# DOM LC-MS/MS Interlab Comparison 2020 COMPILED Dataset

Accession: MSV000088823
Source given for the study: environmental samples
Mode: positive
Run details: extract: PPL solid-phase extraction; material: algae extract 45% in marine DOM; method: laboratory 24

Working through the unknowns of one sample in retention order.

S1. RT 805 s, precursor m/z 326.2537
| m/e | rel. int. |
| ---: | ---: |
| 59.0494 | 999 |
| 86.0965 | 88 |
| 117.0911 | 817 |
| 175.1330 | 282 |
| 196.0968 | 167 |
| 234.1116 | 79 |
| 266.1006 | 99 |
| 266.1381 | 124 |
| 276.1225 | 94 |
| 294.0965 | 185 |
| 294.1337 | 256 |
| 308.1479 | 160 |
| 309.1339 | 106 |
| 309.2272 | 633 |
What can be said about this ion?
Likely PPG (5), CC(O)COC(C)COC(C)COC(C)COC(C)CO or a close isomer (C15H32O6, [M+NH4]+). Confidence 0.81.
Peak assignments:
- 59.0494 C3H7O+
- 117.0911 C6H13O2+
- 175.1330 C9H19O3+ (C6H17NO3 lost)
- 309.2272 C15H33O6+ (NH3 lost)
Structure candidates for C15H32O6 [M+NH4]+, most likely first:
- 39% PPG (5), CC(O)COC(C)COC(C)COC(C)COC(C)CO
- 7% OCCCOCCCOCCCOCCCOCCCO
- 5% CC(O)COC(C)COCC(C)OCC(C)OCC(C)O
- 4% CC(O)COCC(C)OC(C)COCC(C)OC(C)CO
- 45% none of these

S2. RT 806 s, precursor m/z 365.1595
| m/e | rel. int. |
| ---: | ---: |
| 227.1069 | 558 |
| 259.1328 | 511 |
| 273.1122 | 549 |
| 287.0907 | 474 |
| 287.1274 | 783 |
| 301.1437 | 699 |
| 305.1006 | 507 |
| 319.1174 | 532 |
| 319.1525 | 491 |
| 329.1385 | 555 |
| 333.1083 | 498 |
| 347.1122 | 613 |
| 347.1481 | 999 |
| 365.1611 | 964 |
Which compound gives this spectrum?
Ion C19H25O7+, likely [M+H]+ of C19H24O7; structure open. Confidence 0.95.
Peak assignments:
- 227.1069 C15H15O2+ (C4H10O5 lost)
- 259.1328 C16H19O3+ (C3H6O4 lost)
- 273.1122 C16H17O4+ (C3H8O3 lost)
- 287.1274 C17H19O4+ (C2H6O3 lost)
- 301.1437 C18H21O4+ (CH2O2 + H2O lost)
- 319.1174 C17H19O6+ (C2H6O lost)
- 329.1385 C19H21O5+ (2 H2O lost)
- 365.1611 precursor

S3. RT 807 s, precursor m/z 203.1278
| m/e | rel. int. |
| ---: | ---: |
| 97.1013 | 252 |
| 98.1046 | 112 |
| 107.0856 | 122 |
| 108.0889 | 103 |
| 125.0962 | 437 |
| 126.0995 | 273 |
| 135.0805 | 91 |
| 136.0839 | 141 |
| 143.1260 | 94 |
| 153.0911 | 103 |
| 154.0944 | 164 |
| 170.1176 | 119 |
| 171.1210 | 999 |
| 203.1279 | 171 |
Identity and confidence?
Ion formula C10H19O4+; adduct and structure open. Some main peaks are unassigned, so the spectrum may be mixed.

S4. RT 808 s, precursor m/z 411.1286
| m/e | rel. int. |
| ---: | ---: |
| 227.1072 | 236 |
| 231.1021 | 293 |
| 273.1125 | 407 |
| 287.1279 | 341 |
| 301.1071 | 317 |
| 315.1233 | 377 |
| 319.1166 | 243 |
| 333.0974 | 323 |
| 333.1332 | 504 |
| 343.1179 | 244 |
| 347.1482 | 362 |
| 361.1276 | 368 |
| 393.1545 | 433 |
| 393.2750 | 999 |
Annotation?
Ion C19H23O10+, likely [M+H]+ of C19H22O10; structure open. Confidence 0.83.
Peak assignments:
- 227.1072 C15H15O2+ (C4H8O8 lost)
- 231.1021 C14H15O3+ (C5H8O7 lost)
- 273.1125 C16H17O4+ (C3H6O6 lost)
- 287.1279 C17H19O4+ (C2H4O6 lost)
- 301.1071 C17H17O5+ (C2H6O5 lost)
- 315.1233 C18H19O5+ (CH4O5 lost)
- 333.0974 C17H17O7+ (C2H6O3 lost)
- 333.1332 C18H21O6+ (CH2O4 lost)

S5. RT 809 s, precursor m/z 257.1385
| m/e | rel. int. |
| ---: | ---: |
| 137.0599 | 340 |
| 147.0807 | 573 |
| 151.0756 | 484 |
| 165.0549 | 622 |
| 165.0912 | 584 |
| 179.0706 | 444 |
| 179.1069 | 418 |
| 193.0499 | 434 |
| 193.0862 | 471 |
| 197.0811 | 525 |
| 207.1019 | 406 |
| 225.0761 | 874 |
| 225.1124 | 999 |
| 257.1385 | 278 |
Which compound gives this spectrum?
Ion C13H21O5+, likely [M+H]+ of C13H20O5; structure open. Confidence 0.86.
Peak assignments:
- 137.0599 C8H9O2+ (C5H12O3 lost)
- 147.0807 C10H11O+ (C3H10O4 lost)
- 151.0756 C9H11O2+ (C4H10O3 lost)
- 165.0912 C10H13O2+ (C3H8O3 lost)
- 179.0706 C10H11O3+ (C3H10O2 lost)
- 179.1069 C11H15O2+ (C2H6O3 lost)
- 193.0862 C11H13O3+ (C2H8O2 lost)
- 197.0811 C10H13O4+ (C3H8O lost)
- 207.1019 C12H15O3+ (CH6O2 lost)
- 225.1124 C12H17O4+ (CH4O lost)
- 257.1385 precursor

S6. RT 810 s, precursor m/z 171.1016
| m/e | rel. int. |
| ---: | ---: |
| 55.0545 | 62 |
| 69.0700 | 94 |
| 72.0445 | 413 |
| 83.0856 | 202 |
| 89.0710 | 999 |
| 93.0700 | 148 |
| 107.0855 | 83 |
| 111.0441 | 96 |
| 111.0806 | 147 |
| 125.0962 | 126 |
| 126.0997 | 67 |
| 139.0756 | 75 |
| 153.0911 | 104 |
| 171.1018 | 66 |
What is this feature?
Ion C9H15O3+, likely [M+H]+ of C9H14O3; structure open.

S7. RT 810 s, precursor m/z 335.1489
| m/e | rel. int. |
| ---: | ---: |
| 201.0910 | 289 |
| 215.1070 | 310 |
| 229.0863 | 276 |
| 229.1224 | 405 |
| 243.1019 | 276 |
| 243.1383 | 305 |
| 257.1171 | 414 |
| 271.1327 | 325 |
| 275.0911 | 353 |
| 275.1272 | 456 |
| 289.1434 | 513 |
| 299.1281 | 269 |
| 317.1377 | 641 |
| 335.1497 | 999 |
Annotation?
Ion formula C18H23O6+; adduct and structure open. Confidence 1.00.
Peak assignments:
- 201.0910 C13H13O2+ (C5H10O4 lost)
- 215.1070 C14H15O2+ (C4H8O4 lost)
- 229.0863 C14H13O3+ (C4H10O3 lost)
- 229.1224 C15H17O2+ (C3H6O4 lost)
- 243.1019 C15H15O3+ (C3H8O3 lost)
- 243.1383 C16H19O2+ (C2H4O4 lost)
- 257.1171 C16H17O3+ (C2H6O3 lost)
- 271.1327 C17H19O3+ (CH2O2 + H2O lost)
- 275.0911 C15H15O5+ (C3H8O lost)
- 275.1272 C16H19O4+ (C2H4O2 lost)
- 289.1434 C17H21O4+ (CH2O2 lost)
- 299.1281 C18H19O4+ (2 H2O lost)
- 335.1497 precursor

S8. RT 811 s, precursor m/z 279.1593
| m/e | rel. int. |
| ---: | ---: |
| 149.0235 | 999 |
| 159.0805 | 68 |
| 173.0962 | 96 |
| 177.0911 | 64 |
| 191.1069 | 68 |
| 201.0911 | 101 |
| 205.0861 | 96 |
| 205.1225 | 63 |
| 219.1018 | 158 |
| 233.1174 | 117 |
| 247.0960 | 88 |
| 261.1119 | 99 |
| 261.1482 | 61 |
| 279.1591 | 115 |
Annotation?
Likely Dibutyl phthalate, CCCCOC(=O)c1ccccc1C(=O)OCCCC or a close isomer (C16H22O4, [M+H]+). Confidence 0.77.
Peak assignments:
- 149.0235 C8H5O3+ (C8H18O lost)
- 159.0805 C11H11O+ (C5H12O3 lost)
- 173.0962 C12H13O+ (C4H10O3 lost)
- 177.0911 C11H13O2+ (C5H10O2 lost)
- 191.1069 C12H15O2+ (C4H8O2 lost)
- 201.0911 C13H13O2+ (C3H10O2 lost)
- 205.0861 C12H13O3+ (C4H10O lost)
- 205.1225 C13H17O2+ (C3H6O2 lost)
- 219.1018 C13H15O3+ (C3H8O lost)
- 233.1174 C14H17O3+ (C2H6O lost)
- 261.1482 C16H21O3+ (H2O lost)
- 279.1591 precursor
Structure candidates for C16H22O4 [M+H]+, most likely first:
- 77% Dibutyl phthalate, CCCCOC(=O)c1ccccc1C(=O)OCCCC
- 9% Diisobutyl phthalate, CC(C)COC(=O)c1ccccc1C(=O)OCC(C)C
- 3% di-sec-butyl phthalate, CCC(C)OC(=O)c1ccccc1C(=O)OC(C)CC
- 11% none of these

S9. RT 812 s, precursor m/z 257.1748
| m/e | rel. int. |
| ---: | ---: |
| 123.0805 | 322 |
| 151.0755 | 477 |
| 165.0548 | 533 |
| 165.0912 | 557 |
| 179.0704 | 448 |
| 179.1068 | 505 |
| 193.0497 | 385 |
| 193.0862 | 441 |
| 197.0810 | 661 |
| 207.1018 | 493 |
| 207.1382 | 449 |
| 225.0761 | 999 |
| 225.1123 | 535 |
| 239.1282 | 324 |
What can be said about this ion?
Ion formula C14H25O4+; adduct and structure open. This ion alone may not settle the call. Some main peaks are unassigned, so the spectrum may be mixed.

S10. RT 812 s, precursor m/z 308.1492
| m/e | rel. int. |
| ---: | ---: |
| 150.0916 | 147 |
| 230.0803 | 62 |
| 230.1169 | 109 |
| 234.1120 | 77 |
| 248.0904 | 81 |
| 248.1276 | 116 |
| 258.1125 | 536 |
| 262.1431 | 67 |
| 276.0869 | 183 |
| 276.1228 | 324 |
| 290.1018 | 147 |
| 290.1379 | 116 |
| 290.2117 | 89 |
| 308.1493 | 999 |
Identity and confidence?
Ion C16H22NO5+, likely [M+H]+ of C16H21NO5; structure open. Confidence 0.87.
Peak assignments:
- 150.0916 C9H12NO+ (C7H10O4 lost)
- 230.1169 C14H16NO2+ (C2H6O3 lost)
- 234.1120 C13H16NO3+ (C3H6O2 lost)
- 248.1276 C14H18NO3+ (C2H4O2 lost)
- 258.1125 C15H16NO3+ (CH6O2 lost)
- 262.1431 C15H20NO3+ (CH2O2 lost)
- 276.1228 C15H18NO4+ (CH4O lost)
- 308.1493 precursor

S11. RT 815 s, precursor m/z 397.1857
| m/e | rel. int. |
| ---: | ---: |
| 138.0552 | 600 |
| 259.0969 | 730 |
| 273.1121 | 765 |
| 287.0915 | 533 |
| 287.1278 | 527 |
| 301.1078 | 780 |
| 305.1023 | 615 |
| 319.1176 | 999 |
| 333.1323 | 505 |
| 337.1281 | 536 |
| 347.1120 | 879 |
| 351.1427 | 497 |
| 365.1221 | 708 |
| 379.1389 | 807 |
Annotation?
Ion C20H29O8+, likely [M+H]+ of C20H28O8; structure open.

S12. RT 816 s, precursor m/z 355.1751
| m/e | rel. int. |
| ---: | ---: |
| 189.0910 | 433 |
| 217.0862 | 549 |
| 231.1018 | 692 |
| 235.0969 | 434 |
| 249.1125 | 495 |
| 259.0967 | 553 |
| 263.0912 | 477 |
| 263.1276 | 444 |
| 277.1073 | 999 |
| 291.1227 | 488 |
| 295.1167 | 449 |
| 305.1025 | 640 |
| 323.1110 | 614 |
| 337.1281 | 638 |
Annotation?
Ion C18H27O7+, likely [M+H]+ of C18H26O7; structure open. Confidence 0.90.
Peak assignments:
- 189.0910 C12H13O2+ (C6H14O5 lost)
- 235.0969 C13H15O4+ (C5H12O3 lost)
- 249.1125 C14H17O4+ (C4H10O3 lost)
- 259.0967 C15H15O4+ (C3H12O3 lost)
- 263.1276 C15H19O4+ (C3H8O3 lost)
- 277.1073 C15H17O5+ (C3H10O2 lost)
- 291.1227 C16H19O5+ (C2H8O2 lost)

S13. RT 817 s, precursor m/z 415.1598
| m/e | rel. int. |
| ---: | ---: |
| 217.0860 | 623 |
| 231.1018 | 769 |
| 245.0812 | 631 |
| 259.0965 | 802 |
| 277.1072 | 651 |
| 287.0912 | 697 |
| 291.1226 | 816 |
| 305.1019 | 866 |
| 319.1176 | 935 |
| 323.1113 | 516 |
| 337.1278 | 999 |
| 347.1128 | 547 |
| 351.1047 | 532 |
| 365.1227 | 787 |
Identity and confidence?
Ion C19H27O10+, likely [M+H]+ of C19H26O10; structure open. Confidence 0.79.
Peak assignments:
- 217.0860 C13H13O3+ (C6H14O7 lost)
- 231.1018 C14H15O3+ (C5H12O7 lost)
- 277.1072 C15H17O5+ (C4H10O5 lost)
- 287.0912 C16H15O5+ (C3H12O5 lost)
- 291.1226 C16H19O5+ (C3H8O5 lost)
- 305.1019 C16H17O6+ (C3H10O4 lost)
- 319.1176 C17H19O6+ (C2H8O4 lost)
- 337.1278 C17H21O7+ (C2H6O3 lost)
- 347.1128 C18H19O7+ (CH8O3 lost)
- 365.1227 C18H21O8+ (CH6O2 lost)

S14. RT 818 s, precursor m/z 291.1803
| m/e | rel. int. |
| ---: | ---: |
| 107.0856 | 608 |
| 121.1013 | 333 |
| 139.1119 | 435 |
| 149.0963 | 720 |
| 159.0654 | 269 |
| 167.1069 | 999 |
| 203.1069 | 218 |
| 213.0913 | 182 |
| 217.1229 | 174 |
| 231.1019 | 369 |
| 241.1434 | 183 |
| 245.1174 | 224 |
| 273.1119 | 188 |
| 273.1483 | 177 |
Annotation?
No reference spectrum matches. Ranked ion formulas (unconfirmed): C14H27O6+, score 0.22. Fragments with one fitting formula: 159.0654 C7H11O4+, 139.1119 C9H15O+.

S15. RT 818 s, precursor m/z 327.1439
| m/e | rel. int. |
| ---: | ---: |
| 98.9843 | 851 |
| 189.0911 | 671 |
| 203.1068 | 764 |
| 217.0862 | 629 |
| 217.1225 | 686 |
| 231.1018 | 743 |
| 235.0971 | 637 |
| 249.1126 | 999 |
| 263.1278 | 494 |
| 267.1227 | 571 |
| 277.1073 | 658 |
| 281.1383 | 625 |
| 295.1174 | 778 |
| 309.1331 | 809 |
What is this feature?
Ion C16H23O7+, likely [M+H]+ of C16H22O7; structure open. Confidence 0.87.
Peak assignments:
- 189.0911 C12H13O2+ (C4H10O5 lost)
- 203.1068 C13H15O2+ (C3H8O5 lost)
- 217.0862 C13H13O3+ (C3H10O4 lost)
- 217.1225 C14H17O2+ (C2H6O5 lost)
- 231.1018 C14H15O3+ (C2H8O4 lost)
- 235.0971 C13H15O4+ (C3H8O3 lost)
- 249.1126 C14H17O4+ (C2H6O3 lost)
- 263.1278 C15H19O4+ (CH2O2 + H2O lost)
- 267.1227 C14H19O5+ (C2H4O2 lost)
- 277.1073 C15H17O5+ (CH6O2 lost)
- 281.1383 C15H21O5+ (CH2O2 lost)
- 295.1174 C15H19O6+ (CH4O lost)
- 309.1331 C16H21O6+ (H2O lost)

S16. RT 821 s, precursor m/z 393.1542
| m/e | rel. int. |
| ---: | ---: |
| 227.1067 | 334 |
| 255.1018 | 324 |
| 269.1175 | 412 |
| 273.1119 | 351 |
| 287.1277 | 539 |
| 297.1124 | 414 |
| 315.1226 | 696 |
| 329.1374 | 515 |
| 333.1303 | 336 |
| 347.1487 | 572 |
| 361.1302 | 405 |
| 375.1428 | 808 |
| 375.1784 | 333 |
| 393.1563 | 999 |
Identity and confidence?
Ion C20H25O8+, likely [M+H]+ of C20H24O8; structure open. Confidence 0.92.
Peak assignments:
- 227.1067 C15H15O2+ (C5H10O6 lost)
- 255.1018 C16H15O3+ (C4H10O5 lost)
- 269.1175 C17H17O3+ (C3H8O5 lost)
- 273.1119 C16H17O4+ (C4H8O4 lost)
- 287.1277 C17H19O4+ (C3H6O4 lost)
- 297.1124 C18H17O4+ (C2H8O4 lost)
- 315.1226 C18H19O5+ (C2H6O3 lost)
- 347.1487 C19H23O6+ (CH2O2 lost)
- 393.1563 precursor

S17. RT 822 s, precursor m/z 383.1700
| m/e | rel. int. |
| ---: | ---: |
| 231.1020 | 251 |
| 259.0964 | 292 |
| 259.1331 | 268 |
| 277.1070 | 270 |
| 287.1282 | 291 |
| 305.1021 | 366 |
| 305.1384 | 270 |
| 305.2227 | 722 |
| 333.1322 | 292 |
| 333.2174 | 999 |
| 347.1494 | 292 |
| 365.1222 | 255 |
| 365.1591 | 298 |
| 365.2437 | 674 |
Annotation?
Ion C19H27O8+, likely [M+H]+ of C19H26O8; structure open. Confidence 0.81.
Peak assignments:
- 231.1020 C14H15O3+ (C5H12O5 lost)
- 259.1331 C16H19O3+ (C3H8O5 lost)
- 277.1070 C15H17O5+ (C4H10O3 lost)
- 287.1282 C17H19O4+ (C2H8O4 lost)
- 305.1021 C16H17O6+ (C3H10O2 lost)
- 305.1384 C17H21O5+ (C2H6O3 lost)
- 347.1494 C19H23O6+ (2 H2O lost)
- 365.1591 C19H25O7+ (H2O lost)

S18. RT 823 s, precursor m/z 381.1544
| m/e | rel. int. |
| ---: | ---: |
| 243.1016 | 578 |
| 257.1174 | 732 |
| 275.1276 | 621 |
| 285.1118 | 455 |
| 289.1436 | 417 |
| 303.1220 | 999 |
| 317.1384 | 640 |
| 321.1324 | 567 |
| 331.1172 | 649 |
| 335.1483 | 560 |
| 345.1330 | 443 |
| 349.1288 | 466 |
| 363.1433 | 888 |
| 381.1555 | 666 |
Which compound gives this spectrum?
Ion C19H25O8+, likely [M+H]+ of C19H24O8; structure open. Confidence 0.96.
Peak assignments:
- 243.1016 C15H15O3+ (C4H10O5 lost)
- 257.1174 C16H17O3+ (C3H8O5 lost)
- 275.1276 C16H19O4+ (C3H6O4 lost)
- 285.1118 C17H17O4+ (C2H8O4 lost)
- 289.1436 C17H21O4+ (C2H4O4 lost)
- 317.1384 C18H21O5+ (CH2O2 + H2O lost)
- 331.1172 C18H19O6+ (CH6O2 lost)
- 335.1483 C18H23O6+ (CH2O2 lost)
- 345.1330 C19H21O6+ (2 H2O lost)
- 349.1288 C18H21O7+ (CH4O lost)
- 363.1433 C19H23O7+ (H2O lost)
- 381.1555 precursor

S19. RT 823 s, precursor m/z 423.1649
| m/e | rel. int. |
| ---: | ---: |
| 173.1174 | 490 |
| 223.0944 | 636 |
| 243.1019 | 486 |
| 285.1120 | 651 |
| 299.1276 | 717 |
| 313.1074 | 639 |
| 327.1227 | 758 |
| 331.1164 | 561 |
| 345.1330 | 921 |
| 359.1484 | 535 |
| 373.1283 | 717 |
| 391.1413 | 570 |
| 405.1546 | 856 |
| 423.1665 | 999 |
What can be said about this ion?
Ion C21H27O9+, likely [M+H]+ of C21H26O9; structure open. Confidence 0.87.
Peak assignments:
- 173.1174 C9H17O3+
- 243.1019 C15H15O3+ (C6H12O6 lost)
- 285.1120 C17H17O4+ (C4H10O5 lost)
- 299.1276 C18H19O4+ (C3H8O5 lost)
- 313.1074 C18H17O5+ (C3H10O4 lost)
- 327.1227 C19H19O5+ (C2H8O4 lost)
- 345.1330 C19H21O6+ (C2H6O3 lost)
- 359.1484 C20H23O6+ (CH2O2 + H2O lost)
- 373.1283 C20H21O7+ (CH6O2 lost)
- 405.1546 C21H25O8+ (H2O lost)
- 423.1665 precursor

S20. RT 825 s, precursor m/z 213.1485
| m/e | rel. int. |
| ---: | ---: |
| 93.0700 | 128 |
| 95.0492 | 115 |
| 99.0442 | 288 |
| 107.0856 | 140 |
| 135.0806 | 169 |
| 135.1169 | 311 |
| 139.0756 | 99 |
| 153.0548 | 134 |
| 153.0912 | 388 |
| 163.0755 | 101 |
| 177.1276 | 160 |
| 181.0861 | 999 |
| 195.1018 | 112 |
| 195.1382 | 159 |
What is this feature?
Ion C12H21O3+, likely [M+H]+ of C12H20O3; structure open. Confidence 0.78.
Peak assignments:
- 93.0700 C7H9+ (C5H12O3 lost)
- 95.0492 C6H7O+ (C6H14O2 lost)
- 99.0442 C5H7O2+ (C7H14O lost)
- 107.0856 C8H11+ (C4H10O3 lost)
- 135.0806 C9H11O+ (C3H10O2 lost)
- 135.1169 C10H15+ (C2H6O3 lost)
- 139.0756 C8H11O2+ (C4H10O lost)
- 153.0912 C9H13O2+ (C3H8O lost)
- 177.1276 C12H17O+ (2 H2O lost)
- 195.1382 C12H19O2+ (H2O lost)

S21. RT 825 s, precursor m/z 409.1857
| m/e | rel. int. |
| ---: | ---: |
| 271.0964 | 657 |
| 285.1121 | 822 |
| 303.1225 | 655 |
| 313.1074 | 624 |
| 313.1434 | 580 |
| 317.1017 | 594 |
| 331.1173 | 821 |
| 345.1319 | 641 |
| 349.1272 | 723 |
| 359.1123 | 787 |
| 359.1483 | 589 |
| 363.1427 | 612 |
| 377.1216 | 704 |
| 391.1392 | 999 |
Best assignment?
Ion C21H29O8+, likely [M+H]+ of C21H28O8; structure open. Confidence 0.90.
Peak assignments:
- 303.1225 C17H19O5+ (C4H10O3 lost)
- 313.1074 C18H17O5+ (C3H12O3 lost)
- 313.1434 C19H21O4+ (C2H8O4 lost)
- 331.1173 C18H19O6+ (C3H10O2 lost)
- 359.1483 C20H23O6+ (CH6O2 lost)

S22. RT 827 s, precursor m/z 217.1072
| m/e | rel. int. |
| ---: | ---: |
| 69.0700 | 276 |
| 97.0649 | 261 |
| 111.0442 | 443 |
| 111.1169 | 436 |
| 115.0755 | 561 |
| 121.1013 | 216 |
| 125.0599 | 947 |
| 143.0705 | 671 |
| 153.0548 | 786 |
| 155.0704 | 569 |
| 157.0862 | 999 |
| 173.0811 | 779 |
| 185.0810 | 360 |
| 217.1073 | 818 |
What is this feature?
Best ion formula, uncertain: C10H17O5+. Confidence 0.81.
Peak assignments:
- 69.0700 C5H9+ (C5H8O5 lost)
- 97.0649 C6H9O+ (C4H8O4 lost)
- 111.0442 C6H7O2+ (C4H10O3 lost)
- 111.1169 C8H15+ (C2H2O5 lost)
- 115.0755 C6H11O2+ (C4H6O3 lost)
- 121.1013 C9H13+ (CH4O5 lost)
- 125.0599 C7H9O2+ (C3H8O3 lost)
- 143.0705 C7H11O3+ (C3H6O2 lost)
- 153.0548 C8H9O3+ (C2H8O2 lost)
- 155.0704 C8H11O3+ (C2H6O2 lost)
- 157.0862 C8H13O3+ (C2H4O2 lost)
- 173.0811 C8H13O4+ (C2H4O lost)
- 185.0810 C9H13O4+ (CH4O lost)
- 217.1073 precursor

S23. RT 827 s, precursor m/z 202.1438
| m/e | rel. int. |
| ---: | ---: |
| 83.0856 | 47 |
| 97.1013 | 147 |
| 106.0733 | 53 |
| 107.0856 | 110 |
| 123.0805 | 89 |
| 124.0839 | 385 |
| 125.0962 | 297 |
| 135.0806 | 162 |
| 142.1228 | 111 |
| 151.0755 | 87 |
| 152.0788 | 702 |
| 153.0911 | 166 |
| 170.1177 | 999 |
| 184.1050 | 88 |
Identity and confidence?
Ion C10H20NO3+, likely [M+H]+ of C10H19NO3; structure open. Confidence 0.75.
Peak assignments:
- 83.0856 C6H11+ (C4H9NO3 lost)
- 97.1013 C7H13+ (C3H7NO3 lost)
- 107.0856 C8H11+ (C2H9NO3 lost)
- 123.0805 C8H11O+ (C2H9NO2 lost)
- 125.0962 C8H13O+ (C2H7NO2 lost)
- 135.0806 C9H11O+ (CH9NO2 lost)
- 142.1228 C8H16NO+ (C2H4O2 lost)
- 153.0911 C9H13O2+ (CH7NO lost)
- 170.1177 C9H16NO2+ (CH4O lost)
Structure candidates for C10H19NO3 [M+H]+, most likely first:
- 27% methyl 9-amino-9-oxononanoate, COC(=O)CCCCCCCC(N)=O
- 73% none of these

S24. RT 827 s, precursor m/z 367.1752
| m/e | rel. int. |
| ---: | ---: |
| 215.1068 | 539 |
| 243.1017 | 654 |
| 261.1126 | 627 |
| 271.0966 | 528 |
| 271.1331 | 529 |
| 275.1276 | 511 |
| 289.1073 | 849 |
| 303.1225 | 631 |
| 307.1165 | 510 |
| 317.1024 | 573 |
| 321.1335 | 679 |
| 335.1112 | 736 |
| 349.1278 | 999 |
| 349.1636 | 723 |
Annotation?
Ion C19H27O7+, likely [M+H]+ of C19H26O7; structure open. Confidence 0.87.
Peak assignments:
- 215.1068 C14H15O2+ (C5H12O5 lost)
- 261.1126 C15H17O4+ (C4H10O3 lost)
- 271.0966 C16H15O4+ (C3H12O3 lost)
- 271.1331 C17H19O3+ (C2H8O4 lost)
- 275.1276 C16H19O4+ (C3H8O3 lost)
- 289.1073 C16H17O5+ (C3H10O2 lost)
- 303.1225 C17H19O5+ (C2H8O2 lost)
- 321.1335 C17H21O6+ (C2H6O lost)

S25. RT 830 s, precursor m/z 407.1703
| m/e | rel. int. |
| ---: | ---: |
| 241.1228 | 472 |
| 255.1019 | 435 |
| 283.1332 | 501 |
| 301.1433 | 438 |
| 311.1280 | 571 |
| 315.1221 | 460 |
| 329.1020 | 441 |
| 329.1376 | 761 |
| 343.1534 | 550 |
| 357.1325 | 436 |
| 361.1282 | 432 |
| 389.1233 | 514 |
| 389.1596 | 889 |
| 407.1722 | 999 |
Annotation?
Ion C21H27O8+, likely [M+H]+ of C21H26O8; structure open. Confidence 0.86.
Peak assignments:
- 241.1228 C16H17O2+ (C5H10O6 lost)
- 255.1019 C16H15O3+ (C5H12O5 lost)
- 283.1332 C18H19O3+ (C3H8O5 lost)
- 301.1433 C18H21O4+ (C3H6O4 lost)
- 311.1280 C19H19O4+ (C2H8O4 lost)
- 315.1221 C18H19O5+ (C3H8O3 lost)
- 329.1020 C18H17O6+ (C3H10O2 lost)
- 361.1282 C19H21O7+ (C2H6O lost)
- 389.1596 C21H25O7+ (H2O lost)
- 407.1722 precursor

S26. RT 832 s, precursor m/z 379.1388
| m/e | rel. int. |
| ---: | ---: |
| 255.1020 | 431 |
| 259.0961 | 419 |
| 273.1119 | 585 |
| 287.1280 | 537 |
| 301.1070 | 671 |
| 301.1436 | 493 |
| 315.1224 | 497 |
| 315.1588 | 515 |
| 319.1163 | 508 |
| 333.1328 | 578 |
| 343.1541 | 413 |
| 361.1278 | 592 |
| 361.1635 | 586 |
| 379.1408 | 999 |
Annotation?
Ion C19H23O8+, likely [M+H]+ of C19H22O8; structure open. Confidence 0.72.
Peak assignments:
- 255.1020 C16H15O3+ (C3H8O5 lost)
- 259.0961 C15H15O4+ (C4H8O4 lost)
- 273.1119 C16H17O4+ (C3H6O4 lost)
- 287.1280 C17H19O4+ (C2H4O4 lost)
- 301.1070 C17H17O5+ (C2H6O3 lost)
- 301.1436 C18H21O4+ (CH2O4 lost)
- 315.1224 C18H19O5+ (CH2O2 + H2O lost)
- 333.1328 C18H21O6+ (CH2O2 lost)
- 361.1278 C19H21O7+ (H2O lost)
- 379.1408 precursor

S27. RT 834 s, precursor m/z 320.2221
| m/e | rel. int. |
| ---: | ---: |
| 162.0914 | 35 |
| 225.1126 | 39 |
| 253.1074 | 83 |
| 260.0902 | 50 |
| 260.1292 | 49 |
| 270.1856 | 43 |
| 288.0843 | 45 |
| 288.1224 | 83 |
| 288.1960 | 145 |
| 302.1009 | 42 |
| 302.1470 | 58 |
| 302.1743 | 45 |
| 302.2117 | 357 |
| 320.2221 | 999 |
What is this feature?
Ion C19H30NO3+, likely [M+H]+ of C19H29NO3; structure open. Confidence 0.86.
Peak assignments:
- 162.0914 C10H12NO+ (C9H18O2 lost)
- 270.1856 C18H24NO+ (CH6O2 lost)
- 288.1960 C18H26NO2+ (CH4O lost)
- 302.2117 C19H28NO2+ (H2O lost)
- 320.2221 precursor
Structure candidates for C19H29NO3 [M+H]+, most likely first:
- 9% Dihydrotetrabenazine, COc1cc2c(cc1OC)C1CC(O)C(CC(C)C)CN1CC2
- 3% COc1cc2c(cc1CO)C1CC(O)C(CC(C)C)CN1CC2
- 88% none of these

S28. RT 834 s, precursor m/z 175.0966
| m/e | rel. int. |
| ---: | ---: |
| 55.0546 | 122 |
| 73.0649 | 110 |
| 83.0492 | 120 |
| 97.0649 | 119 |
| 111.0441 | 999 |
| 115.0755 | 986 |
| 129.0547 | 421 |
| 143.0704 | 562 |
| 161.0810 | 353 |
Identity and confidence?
[M+H]+ of C8H14O4, probably Dimethyl adipate, COC(=O)CCCCC(=O)OC. Confidence 0.76.
Peak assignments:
- 55.0546 C4H7+ (C4H8O4 lost)
- 73.0649 C4H9O+ (C4H6O3 lost)
- 83.0492 C5H7O+ (C3H8O3 lost)
- 97.0649 C6H9O+ (C2H6O3 lost)
- 111.0441 C6H7O2+ (C2H8O2 lost)
- 115.0755 C6H11O2+ (*CCCCC(=O)OC)
- 129.0547 C6H9O3+ (C2H6O lost)
- 143.0704 C7H11O3+ (CH4O lost)
- 161.0810 C7H13O4+ (CH2 lost)
Structure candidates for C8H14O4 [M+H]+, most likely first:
- 76% Dimethyl adipate, COC(=O)CCCCC(=O)OC
- 24% none of these

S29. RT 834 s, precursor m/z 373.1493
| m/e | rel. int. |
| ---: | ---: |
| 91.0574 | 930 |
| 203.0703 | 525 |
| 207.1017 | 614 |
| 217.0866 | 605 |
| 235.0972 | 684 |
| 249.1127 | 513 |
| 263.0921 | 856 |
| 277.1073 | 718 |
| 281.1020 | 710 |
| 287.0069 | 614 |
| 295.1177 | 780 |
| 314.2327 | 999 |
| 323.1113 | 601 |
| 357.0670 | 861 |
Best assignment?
Ion C17H25O9+, likely [M+H]+ of C17H24O9; structure open. Confidence 0.89.
Peak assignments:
- 203.0703 C12H11O3+ (C5H14O6 lost)
- 207.1017 C12H15O3+ (C5H10O6 lost)
- 235.0972 C13H15O4+ (C4H10O5 lost)
- 249.1127 C14H17O4+ (C3H8O5 lost)
- 263.0921 C14H15O5+ (C3H10O4 lost)
- 277.1073 C15H17O5+ (C2H8O4 lost)
- 281.1020 C14H17O6+ (C3H8O3 lost)
- 295.1177 C15H19O6+ (C2H6O3 lost)
